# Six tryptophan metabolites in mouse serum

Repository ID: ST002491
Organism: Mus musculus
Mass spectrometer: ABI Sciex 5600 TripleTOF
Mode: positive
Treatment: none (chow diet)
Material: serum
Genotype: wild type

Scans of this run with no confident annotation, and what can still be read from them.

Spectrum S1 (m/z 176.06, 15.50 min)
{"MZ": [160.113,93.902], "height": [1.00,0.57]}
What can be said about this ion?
Likely inorganic or metal-containing ion. A better scan would help confirm this.

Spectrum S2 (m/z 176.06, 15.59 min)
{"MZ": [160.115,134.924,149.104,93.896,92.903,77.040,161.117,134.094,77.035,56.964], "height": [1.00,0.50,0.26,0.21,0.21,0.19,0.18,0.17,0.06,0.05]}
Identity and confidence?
Likely inorganic or metal-containing ion. A better scan would help confirm this.

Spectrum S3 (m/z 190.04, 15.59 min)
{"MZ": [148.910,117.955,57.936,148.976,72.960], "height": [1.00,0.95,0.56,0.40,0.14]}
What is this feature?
Likely inorganic or metal-containing ion. A better scan would help confirm this.

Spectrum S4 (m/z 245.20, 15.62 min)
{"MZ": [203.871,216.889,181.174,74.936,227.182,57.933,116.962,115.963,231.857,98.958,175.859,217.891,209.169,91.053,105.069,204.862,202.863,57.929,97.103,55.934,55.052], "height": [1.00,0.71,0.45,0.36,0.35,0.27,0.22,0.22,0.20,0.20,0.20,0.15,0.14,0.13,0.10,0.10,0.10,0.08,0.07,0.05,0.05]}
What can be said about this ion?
Likely inorganic or metal-containing ion. A better scan would help confirm this.

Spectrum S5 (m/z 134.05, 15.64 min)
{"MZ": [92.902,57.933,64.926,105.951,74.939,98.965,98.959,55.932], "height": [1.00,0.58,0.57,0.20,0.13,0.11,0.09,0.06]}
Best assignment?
Likely inorganic or metal-containing ion.

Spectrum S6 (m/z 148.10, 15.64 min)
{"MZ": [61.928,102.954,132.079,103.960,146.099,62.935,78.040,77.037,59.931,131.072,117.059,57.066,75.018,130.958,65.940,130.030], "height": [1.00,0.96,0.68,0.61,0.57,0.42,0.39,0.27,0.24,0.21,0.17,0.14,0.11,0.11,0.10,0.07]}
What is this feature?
Likely inorganic or metal-containing ion.

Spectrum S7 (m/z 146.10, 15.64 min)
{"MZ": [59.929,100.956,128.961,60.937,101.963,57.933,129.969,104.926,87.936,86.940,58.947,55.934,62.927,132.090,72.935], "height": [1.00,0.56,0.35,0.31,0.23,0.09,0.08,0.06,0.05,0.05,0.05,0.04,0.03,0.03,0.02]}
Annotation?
Likely inorganic or metal-containing ion.

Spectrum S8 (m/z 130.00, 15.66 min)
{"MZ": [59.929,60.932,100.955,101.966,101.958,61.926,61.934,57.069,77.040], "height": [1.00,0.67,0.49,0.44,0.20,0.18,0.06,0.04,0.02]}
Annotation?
Likely inorganic or metal-containing ion.

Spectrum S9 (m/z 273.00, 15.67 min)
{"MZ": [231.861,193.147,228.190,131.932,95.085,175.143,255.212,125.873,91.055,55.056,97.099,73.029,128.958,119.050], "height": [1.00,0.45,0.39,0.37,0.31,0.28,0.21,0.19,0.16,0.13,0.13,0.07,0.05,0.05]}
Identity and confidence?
Likely inorganic or metal-containing ion. A better scan would help confirm this.

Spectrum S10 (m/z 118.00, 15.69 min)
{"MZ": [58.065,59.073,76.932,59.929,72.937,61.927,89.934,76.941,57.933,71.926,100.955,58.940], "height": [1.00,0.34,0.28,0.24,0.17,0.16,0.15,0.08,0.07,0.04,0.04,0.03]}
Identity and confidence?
Likely inorganic or metal-containing ion. A better scan would help confirm this.

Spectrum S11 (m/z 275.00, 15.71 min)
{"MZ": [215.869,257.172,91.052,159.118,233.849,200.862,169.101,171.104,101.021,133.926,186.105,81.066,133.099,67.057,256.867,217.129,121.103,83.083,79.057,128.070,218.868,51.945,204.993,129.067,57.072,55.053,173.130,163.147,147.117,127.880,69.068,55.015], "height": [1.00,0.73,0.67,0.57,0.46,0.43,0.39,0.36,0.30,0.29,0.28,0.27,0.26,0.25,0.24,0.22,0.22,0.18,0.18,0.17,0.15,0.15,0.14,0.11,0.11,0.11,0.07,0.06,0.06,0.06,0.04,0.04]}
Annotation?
No confident formula. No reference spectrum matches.

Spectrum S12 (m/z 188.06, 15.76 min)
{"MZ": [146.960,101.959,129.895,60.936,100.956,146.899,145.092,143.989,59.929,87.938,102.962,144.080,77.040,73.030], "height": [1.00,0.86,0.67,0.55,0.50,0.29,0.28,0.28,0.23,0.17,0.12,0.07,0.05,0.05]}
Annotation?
Likely inorganic or metal-containing ion.

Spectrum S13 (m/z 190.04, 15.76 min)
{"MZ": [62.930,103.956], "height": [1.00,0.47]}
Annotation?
Likely inorganic or metal-containing ion. A better scan would help confirm this.

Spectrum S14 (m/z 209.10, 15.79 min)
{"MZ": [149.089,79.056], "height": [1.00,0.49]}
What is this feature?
Likely inorganic or metal-containing ion. A better scan would help confirm this.

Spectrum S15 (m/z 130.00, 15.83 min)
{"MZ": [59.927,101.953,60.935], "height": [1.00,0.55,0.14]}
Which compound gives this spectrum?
Likely inorganic or metal-containing ion. A better scan would help confirm this.
